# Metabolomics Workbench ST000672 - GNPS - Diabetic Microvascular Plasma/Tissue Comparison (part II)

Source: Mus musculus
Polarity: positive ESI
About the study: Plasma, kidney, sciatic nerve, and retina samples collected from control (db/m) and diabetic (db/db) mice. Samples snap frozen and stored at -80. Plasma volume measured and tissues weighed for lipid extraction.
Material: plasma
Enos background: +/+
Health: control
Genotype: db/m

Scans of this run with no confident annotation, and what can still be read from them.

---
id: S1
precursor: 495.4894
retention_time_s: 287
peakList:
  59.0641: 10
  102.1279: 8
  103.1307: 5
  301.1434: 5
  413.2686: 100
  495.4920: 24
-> Best ion formula, uncertain: C31H63N2O2+. This ion alone may not settle the call.

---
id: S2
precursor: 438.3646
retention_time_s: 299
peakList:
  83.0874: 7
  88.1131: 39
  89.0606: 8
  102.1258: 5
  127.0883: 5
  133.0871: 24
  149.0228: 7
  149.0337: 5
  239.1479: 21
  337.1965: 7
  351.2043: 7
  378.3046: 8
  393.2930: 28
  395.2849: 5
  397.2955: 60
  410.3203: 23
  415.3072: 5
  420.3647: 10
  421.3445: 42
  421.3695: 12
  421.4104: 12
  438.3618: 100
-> Fragments with one fitting formula: 133.0871 C6H13O3+, 89.0606 C4H9O2+, 88.1131 C5H14N+. Commonly read as 133.0871 (polyethylene glycol unit), though other structures fit. No confident formula. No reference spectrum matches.

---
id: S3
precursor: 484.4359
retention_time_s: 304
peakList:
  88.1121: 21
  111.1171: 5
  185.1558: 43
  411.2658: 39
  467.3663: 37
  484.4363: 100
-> Fragments with one fitting formula: 111.1171 C8H15+, 88.1121 C5H14N+. No confident formula. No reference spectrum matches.

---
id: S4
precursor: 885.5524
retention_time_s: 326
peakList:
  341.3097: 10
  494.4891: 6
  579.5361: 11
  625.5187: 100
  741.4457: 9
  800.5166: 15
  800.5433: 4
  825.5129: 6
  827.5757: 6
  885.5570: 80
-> Probably PI 38:5, C47H81O13P, as [M+H]+. Confidence 0.76.
Peak assignments: 579.5361 = C37H71O4+; 800.5166 = C43H77O11P+•; 885.5570 = precursor

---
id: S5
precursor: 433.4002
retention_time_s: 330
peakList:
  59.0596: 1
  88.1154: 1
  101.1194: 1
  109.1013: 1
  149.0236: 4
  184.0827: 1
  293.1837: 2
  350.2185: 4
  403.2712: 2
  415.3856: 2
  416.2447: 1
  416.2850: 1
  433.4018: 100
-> Fragments with one fitting formula: 109.1013 C8H13+, 59.0596 C2H7N2+. No confident formula. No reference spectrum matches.

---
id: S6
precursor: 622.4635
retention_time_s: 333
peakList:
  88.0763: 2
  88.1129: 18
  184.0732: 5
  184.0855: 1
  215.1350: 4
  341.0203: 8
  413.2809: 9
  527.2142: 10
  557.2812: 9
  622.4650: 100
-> Fragments with one fitting formula: 88.1129 C5H14N+, 88.0763 C4H10NO+. No confident formula. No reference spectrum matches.

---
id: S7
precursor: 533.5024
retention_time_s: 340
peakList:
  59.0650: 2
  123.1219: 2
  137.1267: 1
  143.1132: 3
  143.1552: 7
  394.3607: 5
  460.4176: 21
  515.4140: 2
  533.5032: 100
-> Fragments with one fitting formula: 143.1552 C8H19N2+. Formula candidates: C34H65N2O2+ (43% of fragment height). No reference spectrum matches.

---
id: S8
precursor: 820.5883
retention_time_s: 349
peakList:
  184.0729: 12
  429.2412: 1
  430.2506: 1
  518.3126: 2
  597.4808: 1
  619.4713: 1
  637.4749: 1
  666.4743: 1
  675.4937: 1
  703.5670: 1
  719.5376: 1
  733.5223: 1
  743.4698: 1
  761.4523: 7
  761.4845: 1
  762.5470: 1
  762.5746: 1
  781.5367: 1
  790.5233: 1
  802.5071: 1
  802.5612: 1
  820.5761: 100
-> Best ion formula, uncertain: C47H83NO8P+. Confidence 0.80.
Peak assignments: 184.0729 = C5H15NO4P+; 430.2506 = C25H37NO3P+; 619.4713 = C34H68O7P+; 719.5376 = C43H76O6P+; 762.5470 = C44H77NO7P+ loss of C3H6O

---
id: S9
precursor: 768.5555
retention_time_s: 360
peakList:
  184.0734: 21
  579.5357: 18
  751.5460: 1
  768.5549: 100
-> C43H79NO8P+; most likely C43H78NO8P as [M+H]+. No structure assigned. Confidence 0.82.
Peak assignments: 184.0734 = C5H15NO4P+; 579.5357 = C37H71O4+; 768.5549 = precursor

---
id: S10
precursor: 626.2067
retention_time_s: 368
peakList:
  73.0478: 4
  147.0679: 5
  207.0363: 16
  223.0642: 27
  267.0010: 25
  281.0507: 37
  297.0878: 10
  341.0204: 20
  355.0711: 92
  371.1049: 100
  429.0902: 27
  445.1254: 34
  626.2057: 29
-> No confident formula. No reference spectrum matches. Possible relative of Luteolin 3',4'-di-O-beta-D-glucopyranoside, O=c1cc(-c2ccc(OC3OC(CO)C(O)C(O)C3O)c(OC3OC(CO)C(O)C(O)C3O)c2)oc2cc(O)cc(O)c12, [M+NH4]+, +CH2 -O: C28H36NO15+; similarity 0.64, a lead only.

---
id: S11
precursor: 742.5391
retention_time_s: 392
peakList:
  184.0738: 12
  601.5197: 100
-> Best ion formula, uncertain: C41H77NO8P+. Confidence 0.83.
Peak assignments: 184.0738 = C5H15NO4P+; 601.5197 = C39H69O4+

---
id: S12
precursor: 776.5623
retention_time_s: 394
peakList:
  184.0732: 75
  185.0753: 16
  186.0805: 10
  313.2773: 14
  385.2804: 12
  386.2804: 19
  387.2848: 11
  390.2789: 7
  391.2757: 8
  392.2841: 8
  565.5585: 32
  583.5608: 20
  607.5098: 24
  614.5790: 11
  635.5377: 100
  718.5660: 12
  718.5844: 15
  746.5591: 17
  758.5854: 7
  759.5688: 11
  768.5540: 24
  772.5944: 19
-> Best ion formula, uncertain: C45H79NO7P+.

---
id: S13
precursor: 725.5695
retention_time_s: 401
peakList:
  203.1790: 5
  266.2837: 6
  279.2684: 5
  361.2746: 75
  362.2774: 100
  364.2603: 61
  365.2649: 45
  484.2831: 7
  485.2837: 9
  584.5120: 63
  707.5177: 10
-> Formula candidates: C41H77N2O8+ (80% of fragment height). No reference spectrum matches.

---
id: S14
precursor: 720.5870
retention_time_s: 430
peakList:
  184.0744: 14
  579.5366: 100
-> Formula candidates: C40H83NO7P+ (100% of fragment height). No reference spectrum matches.

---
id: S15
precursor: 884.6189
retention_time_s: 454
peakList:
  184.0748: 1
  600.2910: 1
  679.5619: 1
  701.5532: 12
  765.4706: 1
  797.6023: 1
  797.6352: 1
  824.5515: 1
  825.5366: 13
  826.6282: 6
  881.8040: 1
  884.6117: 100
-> Ion formula C50H88NNaO8P+; adduct and structure open.

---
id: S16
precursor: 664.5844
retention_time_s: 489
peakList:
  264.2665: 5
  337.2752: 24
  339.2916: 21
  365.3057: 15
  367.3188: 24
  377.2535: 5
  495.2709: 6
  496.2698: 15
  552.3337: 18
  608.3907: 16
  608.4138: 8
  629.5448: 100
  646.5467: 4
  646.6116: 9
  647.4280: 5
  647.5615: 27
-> Best ion formula, uncertain: C41H78NO5+. A better scan would help confirm this.

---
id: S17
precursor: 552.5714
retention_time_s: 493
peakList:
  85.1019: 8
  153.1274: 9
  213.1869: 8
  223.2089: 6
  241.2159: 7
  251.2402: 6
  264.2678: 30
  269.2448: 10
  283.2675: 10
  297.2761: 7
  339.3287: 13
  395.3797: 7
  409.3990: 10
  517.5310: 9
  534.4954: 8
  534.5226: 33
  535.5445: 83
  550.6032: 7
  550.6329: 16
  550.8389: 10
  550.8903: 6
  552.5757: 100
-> Best ion formula, uncertain: C36H74NO2+. Confidence 0.83.
Peak assignments: 85.1019 = C6H13+; 153.1274 = C10H17O+; 241.2159 = C15H29O2+; 264.2678 = C18H34N+; 339.3287 = C22H43O2+; 535.5445 = C36H71O2+ loss of NH3; 552.5757 = precursor

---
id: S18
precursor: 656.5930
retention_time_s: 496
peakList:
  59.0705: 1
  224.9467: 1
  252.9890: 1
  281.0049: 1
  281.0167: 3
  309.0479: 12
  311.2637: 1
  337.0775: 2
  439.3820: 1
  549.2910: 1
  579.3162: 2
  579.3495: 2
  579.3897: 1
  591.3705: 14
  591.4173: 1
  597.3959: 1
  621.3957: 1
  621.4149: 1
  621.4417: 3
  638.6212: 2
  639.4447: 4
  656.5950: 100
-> Ion formula C41H79NNaO3+; adduct and structure open. This ion alone may not settle the call.

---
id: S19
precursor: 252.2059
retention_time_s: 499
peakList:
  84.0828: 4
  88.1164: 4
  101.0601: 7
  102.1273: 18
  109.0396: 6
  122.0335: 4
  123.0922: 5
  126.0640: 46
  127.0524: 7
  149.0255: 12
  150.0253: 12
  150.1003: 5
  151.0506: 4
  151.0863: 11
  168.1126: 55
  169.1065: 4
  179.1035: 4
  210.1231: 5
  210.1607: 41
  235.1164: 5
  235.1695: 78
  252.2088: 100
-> Fragments with one fitting formula: 123.0922 C7H11N2+, 109.0396 C5H5N2O+, 102.1273 C6H16N+. No confident formula. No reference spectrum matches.

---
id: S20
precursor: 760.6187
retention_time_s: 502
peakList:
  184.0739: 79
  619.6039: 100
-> Ion formula C43H87NO7P+; adduct and structure open. Class: Glycerophospholipids. Confidence 0.96.
Peak assignments: 184.0739 = C5H15NO4P+; 619.6039 = C41H79O3+

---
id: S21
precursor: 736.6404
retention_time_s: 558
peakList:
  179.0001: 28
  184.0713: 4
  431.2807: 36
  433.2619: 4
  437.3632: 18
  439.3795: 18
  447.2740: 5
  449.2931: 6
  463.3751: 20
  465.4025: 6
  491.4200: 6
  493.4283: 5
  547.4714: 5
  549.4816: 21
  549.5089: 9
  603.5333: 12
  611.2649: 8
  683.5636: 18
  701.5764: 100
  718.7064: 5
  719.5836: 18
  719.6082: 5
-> Best ion formula, uncertain: C45H86NO6+. A better scan would help confirm this.

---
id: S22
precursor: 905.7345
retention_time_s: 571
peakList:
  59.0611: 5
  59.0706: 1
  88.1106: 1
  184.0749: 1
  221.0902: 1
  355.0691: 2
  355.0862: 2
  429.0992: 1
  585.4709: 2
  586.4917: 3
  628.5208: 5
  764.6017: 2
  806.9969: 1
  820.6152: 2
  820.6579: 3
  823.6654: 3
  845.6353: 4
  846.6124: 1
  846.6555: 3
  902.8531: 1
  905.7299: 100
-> Best ion formula, uncertain: C57H97N2O6+. This ion alone may not settle the call. Confidence 0.79.
Peak assignments: 59.0611 = C2H7N2+; 585.4709 = C41H61O2+; 764.6017 = C49H80O6+•; 820.6579 = C56H86NO3+ loss of CH11NO3; 823.6654 = C56H87O4+ loss of CH10N2O2; 905.7299 = precursor
